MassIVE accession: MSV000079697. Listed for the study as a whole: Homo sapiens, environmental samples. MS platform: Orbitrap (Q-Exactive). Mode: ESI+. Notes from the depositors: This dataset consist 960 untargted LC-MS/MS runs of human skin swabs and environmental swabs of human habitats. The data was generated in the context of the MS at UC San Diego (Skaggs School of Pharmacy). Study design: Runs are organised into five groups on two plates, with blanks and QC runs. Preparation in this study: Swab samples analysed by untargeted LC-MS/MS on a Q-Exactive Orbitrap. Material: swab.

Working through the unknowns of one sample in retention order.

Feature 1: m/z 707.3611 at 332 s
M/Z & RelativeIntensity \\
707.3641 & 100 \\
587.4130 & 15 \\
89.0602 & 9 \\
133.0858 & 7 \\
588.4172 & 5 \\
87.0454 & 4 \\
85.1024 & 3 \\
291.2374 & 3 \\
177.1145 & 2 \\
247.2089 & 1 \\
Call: Small ions: 133.0858 C6H13O3+, 89.0602 C4H9O2+. No confident formula. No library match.

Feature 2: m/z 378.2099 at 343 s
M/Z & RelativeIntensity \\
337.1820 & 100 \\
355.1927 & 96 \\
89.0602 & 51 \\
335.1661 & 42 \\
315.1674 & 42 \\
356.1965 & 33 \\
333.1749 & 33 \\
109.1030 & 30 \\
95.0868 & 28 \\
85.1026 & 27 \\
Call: Small ions: 89.0602 C4H9O2+. No confident formula. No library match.

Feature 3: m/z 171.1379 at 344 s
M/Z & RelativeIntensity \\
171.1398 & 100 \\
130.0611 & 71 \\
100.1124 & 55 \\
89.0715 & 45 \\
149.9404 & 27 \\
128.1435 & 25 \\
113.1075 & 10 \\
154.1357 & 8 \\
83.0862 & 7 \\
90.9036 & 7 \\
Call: Ion formula probably C10H19O2+. May be an in-source fragment. Much of the strong signal is not assigned to this ion.

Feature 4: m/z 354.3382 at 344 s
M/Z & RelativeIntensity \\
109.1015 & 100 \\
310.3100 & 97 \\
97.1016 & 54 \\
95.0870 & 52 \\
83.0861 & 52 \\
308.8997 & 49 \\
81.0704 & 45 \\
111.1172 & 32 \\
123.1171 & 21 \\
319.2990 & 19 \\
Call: Small ions: 123.1171 C9H15+, 111.1172 C8H15+, 109.1015 C8H13+, 97.1016 C7H13+, 83.0861 C6H11+, 81.0704 C6H9+. No confident formula. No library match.

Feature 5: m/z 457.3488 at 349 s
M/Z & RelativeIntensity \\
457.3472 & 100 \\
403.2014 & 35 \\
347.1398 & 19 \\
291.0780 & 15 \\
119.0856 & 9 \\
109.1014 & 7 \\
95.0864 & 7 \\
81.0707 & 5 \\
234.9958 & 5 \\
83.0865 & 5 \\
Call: Small ions: 119.0856 C9H11+, 109.1014 C8H13+, 95.0864 C7H11+, 81.0707 C6H9+. No confident formula. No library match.

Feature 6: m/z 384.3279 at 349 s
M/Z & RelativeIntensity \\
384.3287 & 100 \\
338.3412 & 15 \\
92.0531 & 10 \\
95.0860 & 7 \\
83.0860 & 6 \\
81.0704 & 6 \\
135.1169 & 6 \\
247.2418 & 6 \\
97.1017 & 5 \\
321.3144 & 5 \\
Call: Small ions: 135.1169 C10H15+, 97.1017 C7H13+, 95.0860 C7H11+, 83.0860 C6H11+, 81.0704 C6H9+. No confident formula. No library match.

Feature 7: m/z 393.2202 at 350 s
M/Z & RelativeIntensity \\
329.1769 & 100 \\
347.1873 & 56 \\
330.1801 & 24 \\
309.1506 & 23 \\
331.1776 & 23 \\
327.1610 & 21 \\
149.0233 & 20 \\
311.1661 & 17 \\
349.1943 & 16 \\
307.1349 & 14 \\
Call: Likely calcium adduct ion: CaC15H37N4O3S+.

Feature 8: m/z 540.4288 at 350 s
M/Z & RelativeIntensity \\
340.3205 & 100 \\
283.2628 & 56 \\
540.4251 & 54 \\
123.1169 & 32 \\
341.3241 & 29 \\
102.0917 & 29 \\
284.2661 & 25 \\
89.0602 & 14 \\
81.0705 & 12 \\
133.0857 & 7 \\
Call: Small ions: 123.1169 C9H15+, 102.0917 C5H12NO+, 89.0602 C4H9O2+, 81.0705 C6H9+. No confident formula. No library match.

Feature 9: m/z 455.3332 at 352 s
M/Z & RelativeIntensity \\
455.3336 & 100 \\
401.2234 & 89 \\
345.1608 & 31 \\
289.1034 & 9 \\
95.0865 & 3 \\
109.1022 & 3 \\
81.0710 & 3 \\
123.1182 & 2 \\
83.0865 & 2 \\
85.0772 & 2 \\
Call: Ion formula probably C24H48NaO6+. Another ion of the same compound would help confirm this. Much of the strong signal is not assigned to this ion.

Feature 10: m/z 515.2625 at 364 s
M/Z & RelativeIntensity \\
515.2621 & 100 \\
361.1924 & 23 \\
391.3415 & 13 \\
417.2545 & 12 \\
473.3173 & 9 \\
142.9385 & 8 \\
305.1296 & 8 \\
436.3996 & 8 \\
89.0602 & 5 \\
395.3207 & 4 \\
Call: Small ions: 89.0602 C4H9O2+. No confident formula. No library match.

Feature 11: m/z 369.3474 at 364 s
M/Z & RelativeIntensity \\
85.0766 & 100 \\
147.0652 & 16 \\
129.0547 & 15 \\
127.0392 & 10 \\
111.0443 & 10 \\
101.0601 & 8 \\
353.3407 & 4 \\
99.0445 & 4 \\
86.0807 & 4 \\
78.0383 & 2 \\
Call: Ion formula probably C22H45N2O2+.
Peak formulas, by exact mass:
  85.0766 C4H9N2+
  101.0601 C5H9O2+
  111.0443 C6H7O2+
Possible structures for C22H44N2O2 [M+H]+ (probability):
  17% CCCCCCCCCCCCCCCCCC(=O)NCCCC(N)=O (in silico)
  83% none of these

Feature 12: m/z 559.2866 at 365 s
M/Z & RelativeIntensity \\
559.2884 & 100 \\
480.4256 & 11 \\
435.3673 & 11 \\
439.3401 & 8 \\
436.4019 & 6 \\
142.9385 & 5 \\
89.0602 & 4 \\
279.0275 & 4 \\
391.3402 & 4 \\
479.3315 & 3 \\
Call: Losses from the precursor: SO3 to 479.3315. Small ions: 89.0602 C4H9O2+. No confident formula. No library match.

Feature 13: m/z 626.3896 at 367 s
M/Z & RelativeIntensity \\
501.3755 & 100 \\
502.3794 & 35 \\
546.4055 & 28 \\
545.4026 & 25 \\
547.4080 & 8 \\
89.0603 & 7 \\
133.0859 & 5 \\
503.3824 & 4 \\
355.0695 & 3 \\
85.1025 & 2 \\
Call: Small ions: 133.0859 C6H13O3+, 89.0603 C4H9O2+. No confident formula. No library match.

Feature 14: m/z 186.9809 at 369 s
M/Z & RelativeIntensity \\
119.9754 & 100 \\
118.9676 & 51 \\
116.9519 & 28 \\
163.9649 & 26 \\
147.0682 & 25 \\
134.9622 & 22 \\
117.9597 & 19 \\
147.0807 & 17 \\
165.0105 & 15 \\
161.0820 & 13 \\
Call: Reads as inorganic or metal-containing ion.

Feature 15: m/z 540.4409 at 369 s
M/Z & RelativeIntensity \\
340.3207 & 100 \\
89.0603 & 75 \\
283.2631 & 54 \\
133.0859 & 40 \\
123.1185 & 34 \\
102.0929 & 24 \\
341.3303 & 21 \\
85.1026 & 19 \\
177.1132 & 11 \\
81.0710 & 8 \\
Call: Small ions: 133.0859 C6H13O3+, 89.0603 C4H9O2+. No confident formula. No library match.

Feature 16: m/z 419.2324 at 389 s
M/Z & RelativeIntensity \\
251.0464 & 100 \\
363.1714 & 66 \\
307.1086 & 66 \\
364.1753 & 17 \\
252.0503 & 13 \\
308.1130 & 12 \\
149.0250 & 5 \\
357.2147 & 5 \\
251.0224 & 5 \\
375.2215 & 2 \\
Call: Losses from the precursor: C4H8 to 363.1714. Candidate ion formulas, none certain: C26H31N2O3+ (54% of fragment height). The first would be C26H30N2O3 as [M+H]+. Under C26H31N2O3+: fragments: 363.1714 C22H23N2O3+, 307.1086 C18H15N2O3+. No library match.

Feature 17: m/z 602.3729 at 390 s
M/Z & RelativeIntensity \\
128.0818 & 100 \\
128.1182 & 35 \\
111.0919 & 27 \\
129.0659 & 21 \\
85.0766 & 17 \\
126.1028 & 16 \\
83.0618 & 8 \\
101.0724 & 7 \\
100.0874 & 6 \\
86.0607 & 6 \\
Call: Small ions: 129.0659 C5H9N2O2+, 128.1182 C6H14N3+, 128.0818 C5H10N3O+, 126.1028 C6H12N3+, 111.0919 C6H11N2+, 100.0874 C4H10N3+, 86.0607 C4H8NO+, 85.0766 C4H9N2+. Candidate ion formulas, none certain: C40H48N3O2+ (71% of fragment height). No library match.

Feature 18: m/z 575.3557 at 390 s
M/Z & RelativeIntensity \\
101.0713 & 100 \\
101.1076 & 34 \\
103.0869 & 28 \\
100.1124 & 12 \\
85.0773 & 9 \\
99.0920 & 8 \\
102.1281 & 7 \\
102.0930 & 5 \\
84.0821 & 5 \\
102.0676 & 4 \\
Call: Small ions: 103.0869 C4H11N2O+, 102.1281 C6H16N+, 101.1076 C5H13N2+, 101.0713 C4H9N2O+, 100.1124 C6H14N+, 99.0920 C5H11N2+. No confident formula. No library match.

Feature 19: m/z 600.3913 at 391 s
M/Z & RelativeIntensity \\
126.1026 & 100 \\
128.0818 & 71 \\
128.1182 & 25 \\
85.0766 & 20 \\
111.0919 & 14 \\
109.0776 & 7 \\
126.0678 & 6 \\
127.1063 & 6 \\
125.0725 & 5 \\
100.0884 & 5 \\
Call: Small ions: 128.1182 C6H14N3+, 128.0818 C5H10N3O+, 126.1026 C6H12N3+, 111.0919 C6H11N2+, 85.0766 C4H9N2+. No confident formula. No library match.

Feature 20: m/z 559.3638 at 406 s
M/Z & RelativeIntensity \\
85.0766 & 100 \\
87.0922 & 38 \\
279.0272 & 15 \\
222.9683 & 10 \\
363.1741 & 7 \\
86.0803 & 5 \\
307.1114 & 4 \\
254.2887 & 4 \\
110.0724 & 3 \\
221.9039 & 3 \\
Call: Ion formula probably C32H52N2O4P+. Another ion of the same compound would help confirm this.
Peak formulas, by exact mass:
  85.0766 C4H9N2+
  87.0922 C4H11N2+
  363.1741 C20H28O4P+

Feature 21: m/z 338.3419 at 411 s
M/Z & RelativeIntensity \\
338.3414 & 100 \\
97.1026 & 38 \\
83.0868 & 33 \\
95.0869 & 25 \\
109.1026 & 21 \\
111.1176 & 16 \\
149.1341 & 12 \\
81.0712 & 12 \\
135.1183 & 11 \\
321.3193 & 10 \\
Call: The ion is C22H44NO+.

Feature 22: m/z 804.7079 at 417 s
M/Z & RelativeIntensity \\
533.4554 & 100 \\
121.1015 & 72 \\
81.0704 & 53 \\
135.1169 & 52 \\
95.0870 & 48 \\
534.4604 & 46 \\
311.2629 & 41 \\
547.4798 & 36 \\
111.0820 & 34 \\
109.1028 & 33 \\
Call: The ion is C50H94NO6+.

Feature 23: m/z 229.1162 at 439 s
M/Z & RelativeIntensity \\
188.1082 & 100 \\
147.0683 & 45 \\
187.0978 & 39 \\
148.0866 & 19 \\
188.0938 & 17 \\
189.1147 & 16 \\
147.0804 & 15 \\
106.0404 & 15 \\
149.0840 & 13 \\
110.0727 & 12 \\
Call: Small ions: 106.0404 C5H4N3+. No confident formula. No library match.

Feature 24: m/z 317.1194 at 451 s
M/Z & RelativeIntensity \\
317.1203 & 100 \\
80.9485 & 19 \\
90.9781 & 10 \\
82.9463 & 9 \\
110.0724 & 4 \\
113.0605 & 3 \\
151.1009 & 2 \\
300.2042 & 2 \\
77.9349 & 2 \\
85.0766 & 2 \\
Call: Small ions: 113.0605 C6H9O2+, 85.0766 C4H9N2+. No confident formula. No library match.

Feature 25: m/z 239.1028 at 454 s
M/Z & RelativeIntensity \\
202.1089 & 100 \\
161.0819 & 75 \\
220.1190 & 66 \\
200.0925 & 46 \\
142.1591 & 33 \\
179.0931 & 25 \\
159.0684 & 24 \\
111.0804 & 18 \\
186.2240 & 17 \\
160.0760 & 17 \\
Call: Small ions: 111.0804 C7H11O+. No confident formula. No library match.

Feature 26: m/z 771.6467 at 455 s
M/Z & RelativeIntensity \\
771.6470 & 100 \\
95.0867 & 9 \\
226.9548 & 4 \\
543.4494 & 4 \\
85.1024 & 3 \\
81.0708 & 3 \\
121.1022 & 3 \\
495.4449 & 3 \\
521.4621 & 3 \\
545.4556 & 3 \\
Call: Ion formula probably C47H88NaO6+. This scan alone may not settle the call.

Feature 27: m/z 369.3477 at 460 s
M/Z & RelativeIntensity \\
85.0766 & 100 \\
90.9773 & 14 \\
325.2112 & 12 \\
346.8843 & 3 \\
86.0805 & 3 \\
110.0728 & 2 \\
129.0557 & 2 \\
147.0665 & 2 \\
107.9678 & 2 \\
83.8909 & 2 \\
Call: Small ions: 85.0766 C4H9N2+. Candidate ion formulas, none certain: C22H45N2O2+ (34% of fragment height). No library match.

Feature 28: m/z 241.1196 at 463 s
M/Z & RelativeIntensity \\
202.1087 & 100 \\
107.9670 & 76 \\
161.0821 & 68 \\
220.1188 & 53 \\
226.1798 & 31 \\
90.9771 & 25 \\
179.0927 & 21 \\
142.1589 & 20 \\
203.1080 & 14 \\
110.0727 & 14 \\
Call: No confident formula. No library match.

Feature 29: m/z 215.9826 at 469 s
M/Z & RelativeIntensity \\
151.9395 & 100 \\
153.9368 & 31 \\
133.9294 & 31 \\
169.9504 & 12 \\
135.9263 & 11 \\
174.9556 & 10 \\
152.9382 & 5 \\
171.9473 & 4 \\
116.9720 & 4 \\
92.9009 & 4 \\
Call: Reads as inorganic or metal-containing ion.

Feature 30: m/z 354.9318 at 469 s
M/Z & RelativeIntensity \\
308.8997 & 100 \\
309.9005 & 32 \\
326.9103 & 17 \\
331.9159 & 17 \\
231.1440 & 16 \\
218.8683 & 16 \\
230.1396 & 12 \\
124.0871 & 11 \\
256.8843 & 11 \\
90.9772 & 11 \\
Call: Reads as inorganic or metal-containing ion.

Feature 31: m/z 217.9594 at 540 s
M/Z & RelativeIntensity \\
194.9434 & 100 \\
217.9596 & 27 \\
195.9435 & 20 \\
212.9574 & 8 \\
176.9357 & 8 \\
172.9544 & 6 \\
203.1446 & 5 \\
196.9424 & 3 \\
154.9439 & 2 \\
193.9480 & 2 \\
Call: Reads as inorganic or metal-containing ion.
